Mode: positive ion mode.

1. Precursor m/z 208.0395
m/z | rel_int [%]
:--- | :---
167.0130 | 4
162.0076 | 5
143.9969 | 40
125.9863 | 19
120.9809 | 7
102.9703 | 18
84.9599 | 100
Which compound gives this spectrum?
Probably not a sample metabolite as such: calcium adduct ion, CaC7H10N3O2+. tR 3.9 min.

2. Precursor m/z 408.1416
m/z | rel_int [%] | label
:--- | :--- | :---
408.1422 | 100 | C19H26N3O3S2+ (precursor)
393.6977 | 2 | 
386.7928 | 2 | 
376.1161 | 48 | C18H22N3O2S2+ loss of CH4O
346.0689 | 8 | C16H16N3O2S2+ loss of C3H10O
344.0899 | 14 | C17H18N3OS2+ loss of C2H8O2
329.0662 | 4 | C18H17O2S2+ loss of CH9N3O
304.7724 | 2 | 
265.7267 | 2 | 
256.0585 | 31 | C10H14N3OS2+
220.9391 | 2 | 
194.2131 | 2 | 
186.0588 | 2 | 
123.0811 | 2 | 
Best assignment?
Ion formula probably C19H26N3O3S2+. tR 4.0 min.
Structure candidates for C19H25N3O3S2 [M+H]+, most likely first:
  COCCn1cnc2ccc(NC(=O)CCCCC3CCSS3)cc2c1=O (0.22)
  COC1(C(C)C)CCN(c2ccc3c(c2)CN(c2nccs2)S3(=O)=O)CC1 (0.03)
  something else (0.75)

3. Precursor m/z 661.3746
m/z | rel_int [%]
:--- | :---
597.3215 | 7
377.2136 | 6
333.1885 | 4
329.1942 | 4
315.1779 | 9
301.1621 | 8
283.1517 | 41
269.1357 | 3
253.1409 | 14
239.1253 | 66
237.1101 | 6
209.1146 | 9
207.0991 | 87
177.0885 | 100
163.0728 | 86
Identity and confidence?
Unassigned. tR 4.1 min.

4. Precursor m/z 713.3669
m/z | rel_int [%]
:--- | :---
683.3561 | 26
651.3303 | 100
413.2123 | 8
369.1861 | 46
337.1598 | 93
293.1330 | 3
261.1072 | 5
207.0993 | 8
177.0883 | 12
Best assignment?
Losses from the precursor: CH2O to 683.3561. Tentative formulas, best first: C41H54NaO9+ (score 0.50, explains 93%). tR 4.1 min.

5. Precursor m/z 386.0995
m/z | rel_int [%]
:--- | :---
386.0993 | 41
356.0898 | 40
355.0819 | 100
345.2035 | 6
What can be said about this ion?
Losses from the precursor: CH2O to 356.0898. Tentative formulas, best first: C19H20N3O2S2+ (score 0.66, explains 78%). Top candidate: [M+H]+ of C19H19N3O2S2. tR 4.1 min.

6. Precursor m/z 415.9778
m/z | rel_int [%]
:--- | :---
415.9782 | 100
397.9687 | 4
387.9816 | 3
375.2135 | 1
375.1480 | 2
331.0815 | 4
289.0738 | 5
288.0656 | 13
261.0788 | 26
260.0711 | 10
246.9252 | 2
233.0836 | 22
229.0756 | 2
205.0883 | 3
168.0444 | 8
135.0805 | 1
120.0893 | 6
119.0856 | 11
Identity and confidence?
By mass alone: 135.0805 C9H11O+, 119.0856 C9H11+. tR 4.2 min.

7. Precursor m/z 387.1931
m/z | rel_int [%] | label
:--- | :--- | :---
387.1909 | 14 | C21H27N2O5+ (precursor)
331.1306 | 100 | C17H19N2O5+ loss of C4H8
327.2290 | 3 | 
305.1432 | 3 | 
275.0683 | 15 | 
231.0797 | 9 | 
227.0470 | 4 | 
175.0157 | 47 | 
115.0869 | 4 | 
101.0600 | 5 | C5H9O2+
83.0492 | 9 | C5H7O+
Identity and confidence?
Ion formula probably C21H27N2O5+. This scan alone may not settle the call. tR 4.4 min.

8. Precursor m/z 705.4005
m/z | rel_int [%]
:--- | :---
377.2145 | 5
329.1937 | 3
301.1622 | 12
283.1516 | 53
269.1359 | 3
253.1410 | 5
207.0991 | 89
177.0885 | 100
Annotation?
Tentative formulas, best first: C40H58NaO9+ (score 0.09, explains 100%). tR 4.4 min.

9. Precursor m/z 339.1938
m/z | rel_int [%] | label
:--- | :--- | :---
339.1932 | 100 | C20H28NaO3+ (precursor)
321.1823 | 3 | C20H26NaO2+ loss of H2O
281.1734 | 2 | 
233.1148 | 6 | C12H18NaO3+
189.1269 | 2 | 
171.1170 | 28 | C13H15+
167.1069 | 3 | C10H15O2+
161.1329 | 2 | 
156.0935 | 7 | C12H12+•
145.1012 | 15 | C11H13+
143.0854 | 3 | C11H11+
133.1009 | 3 | C10H13+
133.0650 | 60 | C9H9O+
121.1014 | 3 | C9H13+
119.0856 | 7 | C9H11+
107.0855 | 2 | 
105.0702 | 3 | C8H9+
95.0855 | 5 | C7H11+
Which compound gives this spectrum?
Likely formula C20H28O3 ([M+Na]+, ion C20H28NaO3+). Class: Prenol lipids. Another ion of the same compound would help confirm this. tR 4.6 min.

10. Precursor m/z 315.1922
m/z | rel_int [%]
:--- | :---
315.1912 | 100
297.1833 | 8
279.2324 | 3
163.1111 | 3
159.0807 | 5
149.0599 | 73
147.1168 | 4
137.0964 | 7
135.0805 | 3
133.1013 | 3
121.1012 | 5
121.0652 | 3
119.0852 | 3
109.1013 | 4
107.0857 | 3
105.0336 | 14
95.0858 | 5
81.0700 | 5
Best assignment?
Probably not a sample metabolite as such: calcium adduct ion, CaC15H33NOS+. tR 4.7 min.

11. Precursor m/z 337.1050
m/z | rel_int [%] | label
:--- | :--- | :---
337.1049 | 100 | C18H18NaO5+ (precursor)
319.2267 | 10 | 
301.2169 | 2 | 
173.1318 | 2 | 
159.1171 | 3 | C12H15+
145.1010 | 2 | C11H13+
135.0800 | 2 | C9H11O+
133.1013 | 4 | C10H13+
121.0655 | 2 | C8H9O+
119.0858 | 4 | C9H11+
117.0699 | 3 | C9H9+
109.1013 | 3 | C8H13+
107.0856 | 2 | C8H11+
105.0699 | 3 | C8H9+
95.0856 | 5 | C7H11+
93.0698 | 3 | C7H9+
91.0542 | 2 | C7H7+
81.0701 | 4 | C6H9+
Identity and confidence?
Ion formula probably C18H18NaO5+. This scan alone may not settle the call. tR 4.7 min.

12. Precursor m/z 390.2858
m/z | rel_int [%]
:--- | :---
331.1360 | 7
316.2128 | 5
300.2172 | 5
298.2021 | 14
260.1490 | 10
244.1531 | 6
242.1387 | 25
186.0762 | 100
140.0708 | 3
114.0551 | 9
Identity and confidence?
By mass alone: 114.0551 C5H8NO2+. Tentative formulas, best first: C20H40NO6+ (score 0.26, explains 60%). tR 4.7 min.

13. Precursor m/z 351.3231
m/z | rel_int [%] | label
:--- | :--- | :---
351.3235 | 100 | C19H39N6+ (precursor)
239.1982 | 42 | C11H23N6+
127.0728 | 94 | 
95.0857 | 3 | 
What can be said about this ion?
Likely formula C19H38N6 ([M+H]+, ion C19H39N6+). Class: Triazines. tR 4.8 min.
Structure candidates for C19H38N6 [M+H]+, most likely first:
  CC(C)(C)CC(C)(C)Nc1nc(N)nc(NC(C)(C)CC(C)(C)C)n1 (in silico) (0.16)
  2-N,4-N-bis(2-ethylhexyl)-1,3,5-triazine-2,4,6-triamine, CCCCC(CC)CNc1nc(N)nc(NCC(CC)CCCC)n1 (0.03)
  something else (0.81)

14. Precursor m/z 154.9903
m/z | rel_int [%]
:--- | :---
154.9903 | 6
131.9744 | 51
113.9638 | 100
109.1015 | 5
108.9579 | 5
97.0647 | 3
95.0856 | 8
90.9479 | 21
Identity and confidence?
Probably not a sample metabolite as such: iron adduct ion, FeC4H7N2O+. tR 4.8 min.

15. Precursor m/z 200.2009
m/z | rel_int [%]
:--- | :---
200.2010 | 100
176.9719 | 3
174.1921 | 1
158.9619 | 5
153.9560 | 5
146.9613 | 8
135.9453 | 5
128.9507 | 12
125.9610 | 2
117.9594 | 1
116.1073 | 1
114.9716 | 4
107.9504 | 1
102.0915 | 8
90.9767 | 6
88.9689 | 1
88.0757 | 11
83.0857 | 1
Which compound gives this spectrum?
Likely formula C12H25NO ([M+H]+, ion C12H26NO+). tR 4.8 min.

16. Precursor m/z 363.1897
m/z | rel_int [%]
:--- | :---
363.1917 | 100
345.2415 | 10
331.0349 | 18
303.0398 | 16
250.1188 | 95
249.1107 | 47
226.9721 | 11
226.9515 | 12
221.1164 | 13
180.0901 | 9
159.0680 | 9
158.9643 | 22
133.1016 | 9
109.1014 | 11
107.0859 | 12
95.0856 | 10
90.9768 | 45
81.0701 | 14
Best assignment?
By mass alone: 133.1016 C10H13+, 109.1014 C8H13+, 107.0859 C8H11+, 95.0856 C7H11+, 81.0701 C6H9+. tR 4.8 min.

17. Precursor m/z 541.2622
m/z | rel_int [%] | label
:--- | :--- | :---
541.2611 | 100 | C25H42NaO11+ (precursor)
481.1155 | 3 | 
427.1934 | 4 | C19H32NaO9+
423.1999 | 16 | C20H32NaO8+
422.1042 | 3 | 
341.1572 | 12 | C15H26NaO7+
337.1613 | 5 | 
327.1421 | 12 | C14H24NaO7+
323.1471 | 29 | C15H24NaO6+
310.0833 | 3 | 
309.1302 | 5 | C14H22NaO6+
296.0683 | 3 | 
288.1019 | 3 | 
241.1046 | 10 | C10H18NaO5+
237.1103 | 9 | C11H18NaO4+
227.0885 | 3 | C9H16NaO5+
223.0941 | 19 | C10H16NaO4+
209.0786 | 7 | C9H14NaO4+
What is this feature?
Likely formula C25H42O11 ([M+Na]+, ion C25H42NaO11+). tR 4.8 min.

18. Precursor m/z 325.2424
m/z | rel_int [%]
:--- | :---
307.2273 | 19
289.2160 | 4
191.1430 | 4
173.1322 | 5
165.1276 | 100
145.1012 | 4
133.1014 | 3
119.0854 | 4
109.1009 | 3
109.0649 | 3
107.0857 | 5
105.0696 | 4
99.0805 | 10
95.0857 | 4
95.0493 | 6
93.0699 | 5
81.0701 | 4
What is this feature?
By mass alone: 99.0805 C6H11O+, 95.0493 C6H7O+. tR 4.8 min.

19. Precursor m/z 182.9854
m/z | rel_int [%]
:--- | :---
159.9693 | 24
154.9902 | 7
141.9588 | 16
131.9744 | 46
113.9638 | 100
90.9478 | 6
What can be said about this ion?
Likely inorganic or metal-containing ion. tR 4.9 min.

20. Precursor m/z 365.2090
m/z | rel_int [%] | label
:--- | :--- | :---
365.2083 | 100 | C22H30NaO3+ (precursor)
347.2584 | 35 | 
329.2482 | 9 | 
301.2518 | 5 | 
221.1548 | 10 | C14H21O2+
163.0752 | 3 | C10H11O2+
151.0756 | 4 | C9H11O2+
133.1010 | 4 | C10H13+
131.0854 | 3 | C10H11+
123.1167 | 3 | C9H15+
121.1011 | 3 | C9H13+
119.0854 | 4 | C9H11+
109.1012 | 4 | C8H13+
107.0857 | 4 | C8H11+
105.0701 | 4 | C8H9+
95.0857 | 6 | C7H11+
93.0698 | 6 | C7H9+
81.0699 | 6 | C6H9+
Best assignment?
Composition C22H30NaO3+; not identified further. Another ion of the same compound would help confirm this. tR 4.9 min.

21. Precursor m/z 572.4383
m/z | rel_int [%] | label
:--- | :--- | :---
555.4088 | 10 | 
515.9622 | 7 | 
496.7545 | 7 | 
295.1333 | 13 | 
273.2391 | 8 | 
229.2156 | 8 | C14H29O2+
201.0914 | 7 | C13H13O2+
177.1126 | 28 | C8H17O4+
133.0860 | 62 | C6H13O3+
117.0910 | 9 | C6H13O2+
108.0485 | 6 | 
89.0599 | 100 | C4H9O2+
87.0444 | 7 | C4H7O2+
85.1013 | 22 | C6H13+
Best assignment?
[M+NH4]+ of C28H58O10; a weak lead is CCCCCCCCCCOCCOCCOCCOCCOCCOCCOCCOCCOCCO or something close to it. tR 4.9 min.
Structure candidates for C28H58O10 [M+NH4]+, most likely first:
  CCCCCCCCCCOCCOCCOCCOCCOCCOCCOCCOCCOCCO (0.50)
  CC(C)CCCCCCCOCCOCCOCCOCCOCCOCCOCCOCCOCCO (0.04)
  something else (0.46)

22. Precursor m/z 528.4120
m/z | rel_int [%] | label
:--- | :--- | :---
511.3853 | 9 | C26H55O9+ loss of NH3
229.2163 | 12 | C14H29O2+
209.0213 | 5 | 
177.1124 | 21 | C8H17O4+
133.0861 | 54 | C6H13O3+
117.0912 | 5 | C6H13O2+
111.8983 | 4 | 
91.9039 | 6 | 
89.0598 | 100 | C4H9O2+
85.1014 | 24 | C6H13+
Which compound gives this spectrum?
[M+NH4]+ of C26H54O9; a weak lead is CCCCCCCCCCOCCOCCOCCOCCOCCOCCOCCOCCO or something close to it. tR 5.0 min.
Structure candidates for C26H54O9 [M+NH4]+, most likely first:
  CCCCCCCCCCOCCOCCOCCOCCOCCOCCOCCOCCO (0.69)
  something else (0.31)

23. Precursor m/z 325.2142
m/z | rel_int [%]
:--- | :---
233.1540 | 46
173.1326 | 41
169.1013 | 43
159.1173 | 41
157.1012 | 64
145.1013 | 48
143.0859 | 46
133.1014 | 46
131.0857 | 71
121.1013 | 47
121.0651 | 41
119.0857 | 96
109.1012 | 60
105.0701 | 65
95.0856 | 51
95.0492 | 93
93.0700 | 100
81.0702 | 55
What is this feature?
By mass alone: 173.1326 C13H17+, 159.1173 C12H15+, 157.1012 C12H13+, 145.1013 C11H13+, 143.0859 C11H11+, 133.1014 C10H13+, 131.0857 C10H11+, 121.1013 C9H13+, 121.0651 C8H9O+, 119.0857 C9H11+, 109.1012 C8H13+, 105.0701 C8H9+, 95.0856 C7H11+, 95.0492 C6H7O+, 93.0700 C7H9+, 81.0702 C6H9+. Tentative formulas, best first: C15H34O5P+ (score 0.38, explains 92%); C20H30NaO2+ (score 0.10, explains 96%). tR 5.0 min.

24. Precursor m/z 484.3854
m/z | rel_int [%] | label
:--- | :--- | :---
467.3575 | 14 | C24H51O8+ loss of NH3
379.3114 | 3 | 
327.2007 | 9 | C14H31O8+
229.2166 | 11 | C14H29O2+
177.1119 | 18 | C8H17O4+
141.1649 | 5 | C10H21+
133.0859 | 55 | C6H13O3+
107.0707 | 4 | 
99.1172 | 3 | 
89.0599 | 100 | C4H9O2+
87.0442 | 4 | 
85.1012 | 23 | C6H13+
Identity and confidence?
[M+NH4]+ of C24H50O8; a weak lead is CCCCCCCCCCOCCOCCOCCOCCOCCOCCOCCO or something close to it. Class: Organooxygen compounds. tR 5.0 min.
Structure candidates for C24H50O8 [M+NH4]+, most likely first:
  CCCCCCCCCCOCCOCCOCCOCCOCCOCCOCCO (0.65)
  something else (0.35)

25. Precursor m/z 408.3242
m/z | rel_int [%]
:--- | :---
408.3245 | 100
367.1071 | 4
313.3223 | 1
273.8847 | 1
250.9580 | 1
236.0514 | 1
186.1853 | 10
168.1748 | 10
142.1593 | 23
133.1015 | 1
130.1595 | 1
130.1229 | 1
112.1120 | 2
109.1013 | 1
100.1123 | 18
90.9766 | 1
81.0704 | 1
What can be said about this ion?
Tentative formulas, best first: C21H47NO4P+ (score 0.59, explains 76%); C23H42N3O3+ (score 0.08, explains 79%). Assuming C21H47NO4P+: peaks explained: 186.1853 C11H24NO+, 168.1748 C11H22N+, 142.1593 C9H20N+, 133.1015 C10H13+, 130.1595 C8H20N+, 130.1229 C7H16NO+, 112.1120 C7H14N+, 100.1123 C6H14N+, 81.0704 C6H9+. tR 5.0 min.

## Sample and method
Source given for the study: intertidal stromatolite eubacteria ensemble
MS platform: Q Exactive
Preparation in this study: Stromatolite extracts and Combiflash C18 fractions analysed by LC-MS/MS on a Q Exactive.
Setting: intertidal pool
Title: South African Stromatolites 03/18 Scoenmakerskop
MassIVE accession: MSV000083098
